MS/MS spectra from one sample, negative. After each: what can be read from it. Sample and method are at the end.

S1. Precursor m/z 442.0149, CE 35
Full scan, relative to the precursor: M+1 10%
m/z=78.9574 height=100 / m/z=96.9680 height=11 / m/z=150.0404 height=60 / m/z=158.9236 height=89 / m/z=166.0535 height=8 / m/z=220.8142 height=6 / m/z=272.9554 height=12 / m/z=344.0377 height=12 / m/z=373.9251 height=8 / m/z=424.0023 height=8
[M-H]- of C10H15N5O11P2, probably Guanosine diphosphate, Nc1nc(=O)c2ncn(C3OC(COP(=O)(O)OP(=O)(O)O)C(O)C3O)c2[nH]1. Much of the strong signal is not assigned to this ion. Retention 11.3 min.

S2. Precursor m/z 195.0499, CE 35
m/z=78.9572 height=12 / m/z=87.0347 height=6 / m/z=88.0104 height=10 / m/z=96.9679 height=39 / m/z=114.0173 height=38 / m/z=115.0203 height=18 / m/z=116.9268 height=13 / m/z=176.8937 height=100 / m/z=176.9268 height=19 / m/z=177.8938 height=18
Tentative composition C6H11O7-. This scan alone may not settle the call. The spectrum may be mixed. Retention 11.5 min.

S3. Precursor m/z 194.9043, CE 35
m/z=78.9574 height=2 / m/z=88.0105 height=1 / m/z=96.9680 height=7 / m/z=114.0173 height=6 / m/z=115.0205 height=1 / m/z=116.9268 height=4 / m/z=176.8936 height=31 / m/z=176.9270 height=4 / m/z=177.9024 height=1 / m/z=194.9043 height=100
Likely inorganic or metal-containing ion. (p = 0.80). Retention 11.6 min.

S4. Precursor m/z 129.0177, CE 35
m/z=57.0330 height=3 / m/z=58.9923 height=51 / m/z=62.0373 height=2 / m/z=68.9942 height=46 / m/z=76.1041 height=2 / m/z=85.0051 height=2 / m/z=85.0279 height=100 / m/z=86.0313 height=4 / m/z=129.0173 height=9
Tentative composition C5H5O4-. The spectrum may be mixed. Retention 11.6 min.

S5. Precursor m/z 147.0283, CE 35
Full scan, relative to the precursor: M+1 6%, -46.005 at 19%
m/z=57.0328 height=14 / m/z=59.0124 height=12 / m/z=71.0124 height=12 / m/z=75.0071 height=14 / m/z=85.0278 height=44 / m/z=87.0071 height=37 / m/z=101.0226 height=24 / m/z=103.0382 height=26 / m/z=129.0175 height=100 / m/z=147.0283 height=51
Tentative composition C5H7O5-. This scan alone may not settle the call. Retention 11.6 min.

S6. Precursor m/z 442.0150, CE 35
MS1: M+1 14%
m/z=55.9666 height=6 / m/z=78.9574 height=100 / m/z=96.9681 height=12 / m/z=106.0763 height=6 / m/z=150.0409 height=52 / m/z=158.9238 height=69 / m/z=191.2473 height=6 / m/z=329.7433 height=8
[M-H]- of C10H15N5O11P2, probably Guanosine diphosphate, Nc1nc(=O)c2ncn(C3OC(COP(=O)(O)OP(=O)(O)O)C(O)C3O)c2[nH]1. Much of the strong signal is not assigned to this ion. Retention 11.7 min.

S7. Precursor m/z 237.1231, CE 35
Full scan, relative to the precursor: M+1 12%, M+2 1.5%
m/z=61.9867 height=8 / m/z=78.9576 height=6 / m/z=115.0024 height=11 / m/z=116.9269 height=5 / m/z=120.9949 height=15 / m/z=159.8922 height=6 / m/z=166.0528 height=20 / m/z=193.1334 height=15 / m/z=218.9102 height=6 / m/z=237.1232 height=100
Tentative composition C12H17N2O3-. This scan alone may not settle the call. Retention 11.7 min.

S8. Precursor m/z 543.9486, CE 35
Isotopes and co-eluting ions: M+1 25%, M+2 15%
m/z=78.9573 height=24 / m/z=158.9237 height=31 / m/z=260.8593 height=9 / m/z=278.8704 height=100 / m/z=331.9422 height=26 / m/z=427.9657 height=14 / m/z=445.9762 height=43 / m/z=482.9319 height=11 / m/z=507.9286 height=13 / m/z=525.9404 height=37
Likely inorganic or metal-containing ion. (p = 0.80). Retention 11.7 min.

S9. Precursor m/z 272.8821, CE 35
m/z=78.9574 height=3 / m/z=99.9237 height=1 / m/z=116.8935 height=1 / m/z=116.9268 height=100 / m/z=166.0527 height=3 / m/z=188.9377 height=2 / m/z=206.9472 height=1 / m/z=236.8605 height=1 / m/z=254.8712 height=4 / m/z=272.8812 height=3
Likely inorganic or metal-containing ion. (p = 0.80). Retention 11.9 min.

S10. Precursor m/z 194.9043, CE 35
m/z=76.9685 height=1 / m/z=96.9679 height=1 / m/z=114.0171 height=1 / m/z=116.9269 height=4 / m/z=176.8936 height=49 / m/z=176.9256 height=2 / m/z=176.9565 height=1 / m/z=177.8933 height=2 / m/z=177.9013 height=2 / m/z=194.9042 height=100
Likely inorganic or metal-containing ion. (p = 0.80). Retention 12.0 min.

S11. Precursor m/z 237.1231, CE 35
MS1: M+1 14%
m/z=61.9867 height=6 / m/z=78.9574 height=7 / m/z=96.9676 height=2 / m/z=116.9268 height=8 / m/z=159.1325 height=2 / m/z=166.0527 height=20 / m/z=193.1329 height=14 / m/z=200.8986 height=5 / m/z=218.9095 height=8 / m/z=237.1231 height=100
Tentative composition C12H17N2O3-. This scan alone may not settle the call. Retention 12.1 min.

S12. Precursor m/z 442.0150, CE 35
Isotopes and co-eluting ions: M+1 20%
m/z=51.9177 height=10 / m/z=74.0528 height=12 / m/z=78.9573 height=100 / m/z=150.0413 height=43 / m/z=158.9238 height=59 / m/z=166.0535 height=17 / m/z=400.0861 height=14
[M-H]- of C10H15N5O11P2, probably Guanosine diphosphate, Nc1nc(=O)c2ncn(C3OC(COP(=O)(O)OP(=O)(O)O)C(O)C3O)c2[nH]1. Much of the strong signal is not assigned to this ion. Retention 12.1 min.

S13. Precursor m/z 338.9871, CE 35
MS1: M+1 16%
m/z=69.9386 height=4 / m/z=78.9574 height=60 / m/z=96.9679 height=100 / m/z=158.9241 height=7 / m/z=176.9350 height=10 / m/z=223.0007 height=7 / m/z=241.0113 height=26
Ion formula C6H13O12P2-; adduct and structure open. This scan alone may not settle the call. Much of the strong signal is not assigned to this ion. Retention 12.3 min.

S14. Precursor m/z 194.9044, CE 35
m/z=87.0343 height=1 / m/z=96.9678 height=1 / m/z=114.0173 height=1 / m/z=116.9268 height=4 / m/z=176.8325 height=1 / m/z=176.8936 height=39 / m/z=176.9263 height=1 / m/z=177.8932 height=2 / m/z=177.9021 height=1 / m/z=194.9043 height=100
Likely inorganic or metal-containing ion. (p = 0.80). Retention 12.4 min.

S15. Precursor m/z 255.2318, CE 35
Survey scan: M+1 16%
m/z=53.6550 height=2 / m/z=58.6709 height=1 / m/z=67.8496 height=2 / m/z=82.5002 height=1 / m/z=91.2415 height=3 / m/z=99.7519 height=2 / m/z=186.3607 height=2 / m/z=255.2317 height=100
Tentative composition C16H31O2-. This scan alone may not settle the call. Retention 12.4 min.

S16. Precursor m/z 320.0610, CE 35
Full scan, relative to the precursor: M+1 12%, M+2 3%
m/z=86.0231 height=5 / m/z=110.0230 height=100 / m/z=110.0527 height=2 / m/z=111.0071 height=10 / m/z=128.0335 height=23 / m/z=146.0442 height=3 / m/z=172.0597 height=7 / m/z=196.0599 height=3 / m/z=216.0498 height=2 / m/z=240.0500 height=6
Tentative composition C11H14NO10-. This ion alone may not settle the call. Retention 12.4 min.

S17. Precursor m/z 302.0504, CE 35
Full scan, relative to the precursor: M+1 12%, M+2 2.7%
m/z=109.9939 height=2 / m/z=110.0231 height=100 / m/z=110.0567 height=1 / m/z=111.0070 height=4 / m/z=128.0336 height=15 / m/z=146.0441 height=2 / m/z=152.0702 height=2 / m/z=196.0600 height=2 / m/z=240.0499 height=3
Ion formula C11H12NO9-; adduct and structure open. This ion alone may not settle the call. Retention 12.5 min.

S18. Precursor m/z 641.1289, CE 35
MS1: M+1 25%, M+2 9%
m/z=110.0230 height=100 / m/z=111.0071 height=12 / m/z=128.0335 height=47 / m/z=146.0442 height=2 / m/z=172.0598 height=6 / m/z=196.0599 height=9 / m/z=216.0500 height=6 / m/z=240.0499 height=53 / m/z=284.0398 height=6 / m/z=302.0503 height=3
Ion formula C22H29N2O20-; adduct and structure open. This ion alone may not settle the call. Retention 12.5 min.

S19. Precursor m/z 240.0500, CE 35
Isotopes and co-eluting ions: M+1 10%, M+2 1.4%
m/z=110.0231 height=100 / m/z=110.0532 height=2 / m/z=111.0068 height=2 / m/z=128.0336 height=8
Ion formula C10H10NO6-; adduct and structure open. This scan alone may not settle the call. Retention 12.5 min.

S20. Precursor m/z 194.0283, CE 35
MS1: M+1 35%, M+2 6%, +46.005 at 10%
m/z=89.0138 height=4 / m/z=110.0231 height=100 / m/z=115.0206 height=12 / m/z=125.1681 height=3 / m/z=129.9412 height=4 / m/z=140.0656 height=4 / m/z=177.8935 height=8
Likely inorganic or metal-containing ion. This scan alone may not settle the call. (p = 0.78). Retention 12.5 min.

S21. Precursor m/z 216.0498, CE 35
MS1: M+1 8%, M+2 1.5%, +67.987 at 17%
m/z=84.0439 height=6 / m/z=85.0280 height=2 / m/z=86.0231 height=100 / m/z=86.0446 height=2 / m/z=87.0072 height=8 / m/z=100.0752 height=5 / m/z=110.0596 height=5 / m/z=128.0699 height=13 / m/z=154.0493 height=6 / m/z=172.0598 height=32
Ion C8H10NO6-, likely [M-H]- of C8H11NO6; structure open. Retention 12.6 min.

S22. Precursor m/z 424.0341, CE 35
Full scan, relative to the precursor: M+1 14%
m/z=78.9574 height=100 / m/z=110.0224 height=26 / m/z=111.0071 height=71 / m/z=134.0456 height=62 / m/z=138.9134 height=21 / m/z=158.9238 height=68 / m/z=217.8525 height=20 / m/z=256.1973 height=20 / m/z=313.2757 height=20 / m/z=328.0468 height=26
Likely inorganic or metal-containing ion. This scan alone may not settle the call. (p = 0.78). Retention 12.6 min.

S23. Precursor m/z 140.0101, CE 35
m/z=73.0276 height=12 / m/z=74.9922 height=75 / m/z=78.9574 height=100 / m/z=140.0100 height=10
Tentative composition C4H2N3O3-. May be an in-source fragment. Much of the strong signal is not assigned to this ion. Retention 12.8 min.

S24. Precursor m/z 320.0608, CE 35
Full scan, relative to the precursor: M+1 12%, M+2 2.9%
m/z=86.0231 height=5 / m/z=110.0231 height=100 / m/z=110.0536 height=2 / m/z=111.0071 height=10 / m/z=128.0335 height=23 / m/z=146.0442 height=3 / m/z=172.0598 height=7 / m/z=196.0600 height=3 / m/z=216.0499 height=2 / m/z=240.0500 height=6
Tentative composition C11H14NO10-. This ion alone may not settle the call. Retention 12.8 min.

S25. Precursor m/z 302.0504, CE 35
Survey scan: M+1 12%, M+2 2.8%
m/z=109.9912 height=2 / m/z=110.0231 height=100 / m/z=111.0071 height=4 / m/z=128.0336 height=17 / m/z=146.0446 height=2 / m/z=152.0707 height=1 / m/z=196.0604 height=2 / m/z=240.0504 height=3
Ion formula C11H12NO9-; adduct and structure open. This ion alone may not settle the call. Retention 12.9 min.

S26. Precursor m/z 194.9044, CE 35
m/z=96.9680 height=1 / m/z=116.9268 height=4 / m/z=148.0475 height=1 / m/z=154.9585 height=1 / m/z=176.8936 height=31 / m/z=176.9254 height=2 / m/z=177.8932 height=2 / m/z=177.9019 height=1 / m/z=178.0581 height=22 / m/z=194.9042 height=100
Likely inorganic or metal-containing ion. (p = 0.80). Retention 12.9 min.

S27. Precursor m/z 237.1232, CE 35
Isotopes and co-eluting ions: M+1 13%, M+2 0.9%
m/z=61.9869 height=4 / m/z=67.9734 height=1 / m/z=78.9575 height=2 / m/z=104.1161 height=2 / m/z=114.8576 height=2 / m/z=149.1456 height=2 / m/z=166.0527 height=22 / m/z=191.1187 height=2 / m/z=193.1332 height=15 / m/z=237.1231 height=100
Tentative composition C12H17N2O3-. This scan alone may not settle the call. Retention 12.9 min.

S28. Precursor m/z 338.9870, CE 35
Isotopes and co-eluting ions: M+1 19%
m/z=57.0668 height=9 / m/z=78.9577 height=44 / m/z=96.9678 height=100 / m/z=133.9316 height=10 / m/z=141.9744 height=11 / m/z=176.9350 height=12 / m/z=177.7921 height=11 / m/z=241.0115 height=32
Ion formula C6H13O12P2-; adduct and structure open. This scan alone may not settle the call. Much of the strong signal is not assigned to this ion. Retention 13.1 min.

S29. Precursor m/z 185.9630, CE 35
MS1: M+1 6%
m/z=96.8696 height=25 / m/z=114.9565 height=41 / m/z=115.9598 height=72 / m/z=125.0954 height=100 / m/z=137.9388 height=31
Likely inorganic or metal-containing ion. (p = 0.80). Retention 13.2 min.

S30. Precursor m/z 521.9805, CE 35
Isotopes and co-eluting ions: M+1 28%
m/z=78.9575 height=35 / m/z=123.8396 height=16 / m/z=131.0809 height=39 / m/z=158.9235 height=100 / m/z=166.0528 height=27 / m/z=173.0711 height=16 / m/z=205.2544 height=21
Ion formula C10H15N5O14P3-; adduct and structure open. Much of the strong signal is not assigned to this ion. Retention 13.3 min.

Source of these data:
Organism: Mus musculus
MS platform: Thermo Q Exactive Orbitrap
Material: fetal brain
Genotype: Akita diabetic dam
Treatment: 13C-glucose infusion of dam for 3 hours
Health: diabetic pregnancy (hyperglycemic)
Time: embryonic day 18
Study: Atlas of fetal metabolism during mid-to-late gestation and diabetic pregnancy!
